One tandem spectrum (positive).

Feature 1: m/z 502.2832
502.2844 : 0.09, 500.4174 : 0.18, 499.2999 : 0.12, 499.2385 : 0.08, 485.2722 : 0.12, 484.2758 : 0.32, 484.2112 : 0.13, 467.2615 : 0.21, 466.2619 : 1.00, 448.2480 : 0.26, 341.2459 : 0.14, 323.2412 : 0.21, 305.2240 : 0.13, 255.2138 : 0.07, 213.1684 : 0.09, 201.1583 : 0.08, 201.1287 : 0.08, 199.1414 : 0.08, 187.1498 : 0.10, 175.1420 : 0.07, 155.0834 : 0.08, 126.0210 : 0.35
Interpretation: Ion C25H44NO7S+, likely [M+H]+ of C25H43NO7S; structure open. Likely class: Steroids and steroid derivatives. Retention 184 s.
Fragment ions: 502.2844: precursor; 466.2619: C25H40NO5S+ (2 H2O lost); 341.2459: C23H33O2+; 323.2412: C16H35O6+; 255.2138: C16H31S+; 126.0210: C2H8NO3S+
Candidates for C25H43NO7S [M+H]+, with the chance of each: CC(CC(=O)NCCS(=O)(=O)O)C1CCC2C3C(O)CC4CC(O)CCC4(C)C3CC(O)C12C: 0.15; CC12CCC(O)CC1CC(O)C1C2CC(O)C2(C)C(CCCC(=O)NCCS(=O)(=O)O)CCC12: 0.04; other: 0.81

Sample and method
Organism or sample type: Mus musculus
Instrument: Bruker impact HD (Q-TOF)
Time: embryonic day 17.5
Material: feces
Title: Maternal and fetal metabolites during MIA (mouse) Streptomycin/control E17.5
